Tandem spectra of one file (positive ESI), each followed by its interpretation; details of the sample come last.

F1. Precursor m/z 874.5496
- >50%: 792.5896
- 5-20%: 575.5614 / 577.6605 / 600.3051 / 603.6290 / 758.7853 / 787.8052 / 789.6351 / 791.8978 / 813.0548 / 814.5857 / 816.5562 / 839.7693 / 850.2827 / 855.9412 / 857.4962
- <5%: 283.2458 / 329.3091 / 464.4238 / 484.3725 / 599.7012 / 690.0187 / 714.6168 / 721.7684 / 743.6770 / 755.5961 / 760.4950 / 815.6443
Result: Tentative composition C45H81NO13P+. This ion alone may not settle the call. Some main peaks are unassigned, so the spectrum may be mixed. It comes off at 13.9 min.

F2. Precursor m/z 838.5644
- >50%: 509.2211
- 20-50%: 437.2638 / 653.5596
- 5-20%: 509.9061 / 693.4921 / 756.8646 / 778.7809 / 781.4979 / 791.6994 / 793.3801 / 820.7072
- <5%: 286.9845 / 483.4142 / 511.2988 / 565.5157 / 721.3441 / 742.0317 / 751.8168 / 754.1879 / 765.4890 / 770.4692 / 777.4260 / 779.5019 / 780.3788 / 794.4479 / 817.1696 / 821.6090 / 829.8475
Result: A weak lead: PS 40:5, C46H80NO10P, [M+H]+. It comes off at 13.7 min.

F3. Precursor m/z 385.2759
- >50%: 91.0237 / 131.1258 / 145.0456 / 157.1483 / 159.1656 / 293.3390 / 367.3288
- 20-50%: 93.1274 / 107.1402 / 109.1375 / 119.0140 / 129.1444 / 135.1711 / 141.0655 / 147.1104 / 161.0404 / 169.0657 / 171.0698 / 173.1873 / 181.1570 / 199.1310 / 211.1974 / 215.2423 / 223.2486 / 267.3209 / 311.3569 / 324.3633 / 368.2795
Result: Tentative composition C25H37O3+. Some main peaks are unassigned, so the spectrum may be mixed. It comes off at 13.8 min.

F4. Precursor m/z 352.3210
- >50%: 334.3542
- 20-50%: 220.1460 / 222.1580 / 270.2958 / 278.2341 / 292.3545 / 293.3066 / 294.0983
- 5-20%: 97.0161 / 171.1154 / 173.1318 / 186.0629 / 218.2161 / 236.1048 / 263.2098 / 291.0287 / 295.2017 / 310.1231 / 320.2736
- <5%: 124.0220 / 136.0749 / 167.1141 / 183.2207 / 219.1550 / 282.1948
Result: The ion is C20H43NNaO2+. This ion alone may not settle the call. Some main peaks are unassigned, so the spectrum may be mixed. It comes off at 13.8 min.

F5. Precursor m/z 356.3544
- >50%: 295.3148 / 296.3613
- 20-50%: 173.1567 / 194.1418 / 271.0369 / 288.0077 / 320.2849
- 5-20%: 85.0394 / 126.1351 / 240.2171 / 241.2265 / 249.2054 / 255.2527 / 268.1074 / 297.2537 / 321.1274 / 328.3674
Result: The ion is C22H46NO2+. Some main peaks are unassigned, so the spectrum may be mixed. It comes off at 13.9 min.

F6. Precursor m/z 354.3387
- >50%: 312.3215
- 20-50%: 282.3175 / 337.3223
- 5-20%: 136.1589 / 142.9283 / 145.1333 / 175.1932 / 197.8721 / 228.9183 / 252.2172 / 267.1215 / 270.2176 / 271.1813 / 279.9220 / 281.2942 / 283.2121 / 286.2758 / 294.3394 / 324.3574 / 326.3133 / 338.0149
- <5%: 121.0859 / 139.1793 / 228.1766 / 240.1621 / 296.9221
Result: Losses from the precursor: C5H8 to 286.2758. Tentative composition C22H44NO2+. Some main peaks are unassigned, so the spectrum may be mixed. It comes off at 13.4 min.

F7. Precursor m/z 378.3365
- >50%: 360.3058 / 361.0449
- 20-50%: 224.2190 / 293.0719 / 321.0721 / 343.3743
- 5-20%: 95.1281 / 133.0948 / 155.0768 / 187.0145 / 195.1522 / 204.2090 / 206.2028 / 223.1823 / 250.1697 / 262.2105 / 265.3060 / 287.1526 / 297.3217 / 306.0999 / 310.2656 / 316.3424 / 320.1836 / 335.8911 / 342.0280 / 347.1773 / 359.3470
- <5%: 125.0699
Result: The ion is C22H45NNaO2+. This ion alone may not settle the call. Some main peaks are unassigned, so the spectrum may be mixed. It comes off at 13.7 min.

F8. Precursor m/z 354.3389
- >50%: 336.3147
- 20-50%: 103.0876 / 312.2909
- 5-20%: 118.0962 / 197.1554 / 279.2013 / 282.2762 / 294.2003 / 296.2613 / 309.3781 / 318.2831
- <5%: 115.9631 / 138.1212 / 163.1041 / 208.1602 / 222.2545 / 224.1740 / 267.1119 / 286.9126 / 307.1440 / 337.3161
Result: Losses from the precursor: C3H6 to 312.2909. Tentative composition C22H44NO2+. Some main peaks are unassigned, so the spectrum may be mixed. It comes off at 13.8 min.

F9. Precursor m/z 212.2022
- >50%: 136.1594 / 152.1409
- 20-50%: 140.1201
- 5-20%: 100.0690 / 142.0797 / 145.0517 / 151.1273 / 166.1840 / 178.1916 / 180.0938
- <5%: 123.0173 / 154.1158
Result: Tentative composition C13H26NO+. Some main peaks are unassigned, so the spectrum may be mixed. It comes off at 13.5 min.

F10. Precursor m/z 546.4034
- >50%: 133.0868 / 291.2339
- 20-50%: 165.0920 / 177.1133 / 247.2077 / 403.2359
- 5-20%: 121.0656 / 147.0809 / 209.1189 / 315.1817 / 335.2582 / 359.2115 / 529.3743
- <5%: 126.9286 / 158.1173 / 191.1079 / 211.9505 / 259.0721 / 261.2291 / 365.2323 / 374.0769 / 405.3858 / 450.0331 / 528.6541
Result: [M+NH4]+ of C29H52O8; a weak lead is CCCCCCCCCc1ccc(OCCOCCOCCOCCOCCOCCOCCO)cc1 or something close to it. It comes off at 13.4 min.
Candidates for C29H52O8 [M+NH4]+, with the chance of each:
  CCCCCCCCCc1ccc(OCCOCCOCCOCCOCCOCCOCCO)cc1 0.21
  CCCCCCC(C)(C)c1ccc(OCCOCCOCCOCCOCCOCCOCCO)cc1 0.17
  none of these 0.62

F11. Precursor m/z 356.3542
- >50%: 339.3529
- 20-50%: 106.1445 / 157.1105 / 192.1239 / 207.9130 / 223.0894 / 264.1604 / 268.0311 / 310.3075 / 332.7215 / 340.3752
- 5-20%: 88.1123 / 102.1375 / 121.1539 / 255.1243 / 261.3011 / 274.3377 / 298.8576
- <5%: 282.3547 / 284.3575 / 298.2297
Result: The ion is C22H46NO2+. Some main peaks are unassigned, so the spectrum may be mixed. It comes off at 13.4 min.

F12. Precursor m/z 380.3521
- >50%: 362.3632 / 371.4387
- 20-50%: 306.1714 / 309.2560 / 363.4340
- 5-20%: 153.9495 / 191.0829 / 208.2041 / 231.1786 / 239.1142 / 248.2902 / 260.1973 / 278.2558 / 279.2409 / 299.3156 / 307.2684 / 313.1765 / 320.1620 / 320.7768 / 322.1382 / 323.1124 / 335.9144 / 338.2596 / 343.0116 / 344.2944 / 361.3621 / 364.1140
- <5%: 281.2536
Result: The ion is C22H47NNaO2+. This ion alone may not settle the call. Some main peaks are unassigned, so the spectrum may be mixed. It comes off at 13.7 min.

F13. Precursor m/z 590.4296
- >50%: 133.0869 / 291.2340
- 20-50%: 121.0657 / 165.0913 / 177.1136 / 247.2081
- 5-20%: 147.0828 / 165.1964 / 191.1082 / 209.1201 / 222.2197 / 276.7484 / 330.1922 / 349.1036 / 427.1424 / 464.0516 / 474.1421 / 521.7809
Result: [M+NH4]+ of C31H56O9; a weak lead is CCCCCCCCCc1ccc(OCCOCCOCCOCCOCCOCCOCCOCCO)cc1 or something close to it. It comes off at 13.5 min.
Candidates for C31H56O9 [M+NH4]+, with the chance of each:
  CCCCCCCCCc1ccc(OCCOCCOCCOCCOCCOCCOCCOCCO)cc1 0.33
  CCC(C)CCC(CC)c1ccc(OCCOCCOCCOCCOCCOCCOCCOCCO)cc1 0.04
  CCCCCCC(C)(C)c1ccc(OCCOCCOCCOCCOCCOCCOCCOCCO)cc1 0.04
  CCCCC(CCCC)c1ccc(OCCOCCOCCOCCOCCOCCOCCOCCO)cc1 0.03
  none of these 0.56

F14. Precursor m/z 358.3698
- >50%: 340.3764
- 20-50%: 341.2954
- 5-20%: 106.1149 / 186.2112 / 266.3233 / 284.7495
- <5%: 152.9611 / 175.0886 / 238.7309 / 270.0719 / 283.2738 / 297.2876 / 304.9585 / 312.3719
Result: Tentative composition C22H48NO2+. Some main peaks are unassigned, so the spectrum may be mixed. It comes off at 13.5 min.

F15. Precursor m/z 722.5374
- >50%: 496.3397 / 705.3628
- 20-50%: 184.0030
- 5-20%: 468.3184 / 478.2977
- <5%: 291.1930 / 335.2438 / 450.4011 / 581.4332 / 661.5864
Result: Tentative composition C38H77NO9P+. A better scan would help confirm this. It comes off at 13.7 min.

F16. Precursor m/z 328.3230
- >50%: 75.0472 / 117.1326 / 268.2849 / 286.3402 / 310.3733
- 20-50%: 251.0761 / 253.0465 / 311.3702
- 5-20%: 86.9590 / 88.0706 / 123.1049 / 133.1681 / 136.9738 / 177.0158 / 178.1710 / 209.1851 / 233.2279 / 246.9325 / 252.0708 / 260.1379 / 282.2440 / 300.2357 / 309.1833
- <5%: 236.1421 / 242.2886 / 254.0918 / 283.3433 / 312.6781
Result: Tentative composition C20H42NO2+. Some main peaks are unassigned, so the spectrum may be mixed. It comes off at 13.9 min.

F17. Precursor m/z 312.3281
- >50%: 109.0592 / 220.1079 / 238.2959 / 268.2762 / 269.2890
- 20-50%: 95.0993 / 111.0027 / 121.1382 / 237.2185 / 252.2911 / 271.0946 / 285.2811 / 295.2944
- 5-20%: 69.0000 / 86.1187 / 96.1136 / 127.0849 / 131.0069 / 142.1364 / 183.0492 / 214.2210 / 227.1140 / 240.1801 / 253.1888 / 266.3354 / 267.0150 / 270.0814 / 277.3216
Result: Tentative composition C20H42NO+. A better scan would help confirm this. Some main peaks are unassigned, so the spectrum may be mixed. It comes off at 13.7 min.

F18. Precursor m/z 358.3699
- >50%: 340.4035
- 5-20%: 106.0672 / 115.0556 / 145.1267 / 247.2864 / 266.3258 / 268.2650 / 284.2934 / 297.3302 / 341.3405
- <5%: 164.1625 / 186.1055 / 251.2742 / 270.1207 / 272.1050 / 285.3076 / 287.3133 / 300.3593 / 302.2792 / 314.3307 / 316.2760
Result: Tentative composition C22H48NO2+. It comes off at 14.0 min.

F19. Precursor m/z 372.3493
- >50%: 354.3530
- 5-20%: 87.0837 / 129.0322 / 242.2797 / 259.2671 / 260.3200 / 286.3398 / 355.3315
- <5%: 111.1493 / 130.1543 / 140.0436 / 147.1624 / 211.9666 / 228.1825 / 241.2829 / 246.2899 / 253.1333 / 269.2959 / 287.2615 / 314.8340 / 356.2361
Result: Tentative composition C22H46NO3+. Some main peaks are unassigned, so the spectrum may be mixed. It comes off at 13.7 min.

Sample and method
Species: Homo sapiens
Instrument: LTQ Orbitrap Velos
Sample metadata: treatment: viral protein ORF3a plasmid; time: 48 h; strain: HEK293T; material: cells
Title: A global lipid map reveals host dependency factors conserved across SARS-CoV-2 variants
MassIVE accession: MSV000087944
